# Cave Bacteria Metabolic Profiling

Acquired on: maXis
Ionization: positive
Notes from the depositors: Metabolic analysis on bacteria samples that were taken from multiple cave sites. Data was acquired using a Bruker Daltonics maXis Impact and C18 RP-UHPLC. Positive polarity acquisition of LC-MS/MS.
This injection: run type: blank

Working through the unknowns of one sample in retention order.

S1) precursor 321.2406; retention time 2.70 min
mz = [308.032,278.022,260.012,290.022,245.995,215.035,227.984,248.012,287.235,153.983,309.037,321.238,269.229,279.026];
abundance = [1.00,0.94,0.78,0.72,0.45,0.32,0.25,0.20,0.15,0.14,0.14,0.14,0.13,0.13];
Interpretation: Best ion formula, uncertain: C18H34NaO3+. A better scan would help confirm this. Some main peaks are unassigned, so the spectrum may be mixed.

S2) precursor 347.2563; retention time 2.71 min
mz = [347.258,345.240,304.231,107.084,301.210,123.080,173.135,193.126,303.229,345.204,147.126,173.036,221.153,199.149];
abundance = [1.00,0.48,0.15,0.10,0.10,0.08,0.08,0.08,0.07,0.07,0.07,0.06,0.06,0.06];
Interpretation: By mass alone: 147.126 C5H15N4O+.

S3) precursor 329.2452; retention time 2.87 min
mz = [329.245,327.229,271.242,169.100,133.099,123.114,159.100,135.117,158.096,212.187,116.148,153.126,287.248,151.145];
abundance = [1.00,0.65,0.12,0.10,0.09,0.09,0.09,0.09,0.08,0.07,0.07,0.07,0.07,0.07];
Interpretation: Unknown.

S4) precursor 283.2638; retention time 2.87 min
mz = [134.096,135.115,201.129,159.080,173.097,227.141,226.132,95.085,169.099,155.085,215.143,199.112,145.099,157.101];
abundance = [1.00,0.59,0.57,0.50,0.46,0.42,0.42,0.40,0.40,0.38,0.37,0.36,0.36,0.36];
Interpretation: The ion is C18H35O2+. A better scan would help confirm this. Some main peaks are unassigned, so the spectrum may be mixed.

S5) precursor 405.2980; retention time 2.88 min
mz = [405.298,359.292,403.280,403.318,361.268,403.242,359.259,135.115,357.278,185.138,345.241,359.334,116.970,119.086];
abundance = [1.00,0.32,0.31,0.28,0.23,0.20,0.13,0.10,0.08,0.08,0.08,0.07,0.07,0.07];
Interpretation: Losses from the precursor: CH2O2 to 359.292, C2H6O to 359.259.

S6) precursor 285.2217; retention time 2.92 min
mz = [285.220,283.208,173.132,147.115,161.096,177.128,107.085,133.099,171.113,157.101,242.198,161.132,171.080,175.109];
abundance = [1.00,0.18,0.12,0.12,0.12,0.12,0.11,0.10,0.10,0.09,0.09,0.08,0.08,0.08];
assignment = ["C20H29O+ (precursor)","","C13H17+","C11H15+","C11H13O+","C12H17O+","C8H11+","","","C12H13+","","C12H17+","C12H11O+",""]
Interpretation: Best ion formula, uncertain: C20H29O+. Confidence 0.73.
Chance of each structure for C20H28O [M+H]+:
- 3,4-didehydro retinol, CC(C=CC1=C(C)C=CCC1(C)C)=CC=CC(C)=CCO (12%)
- other (88%)

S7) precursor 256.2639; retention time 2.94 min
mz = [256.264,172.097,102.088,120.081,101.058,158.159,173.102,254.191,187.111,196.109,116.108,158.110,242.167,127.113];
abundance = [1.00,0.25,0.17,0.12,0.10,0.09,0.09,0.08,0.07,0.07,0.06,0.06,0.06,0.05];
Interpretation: No annotation.

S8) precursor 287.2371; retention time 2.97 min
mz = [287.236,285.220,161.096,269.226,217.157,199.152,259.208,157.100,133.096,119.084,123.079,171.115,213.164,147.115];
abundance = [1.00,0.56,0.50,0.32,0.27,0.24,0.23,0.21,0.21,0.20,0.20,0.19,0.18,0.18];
assignment = ["C20H31O+ (precursor)","","C11H13O+","C20H29+ (loss of H2O)","C15H21O+ (loss of C5H10)","","C18H27O+ (loss of C2H4)","C12H13+","","C9H11+","C8H11O+","","C16H21+ (loss of C4H10O)","C11H15+"]
Interpretation: The ion is C20H31O+. Confidence 0.95.
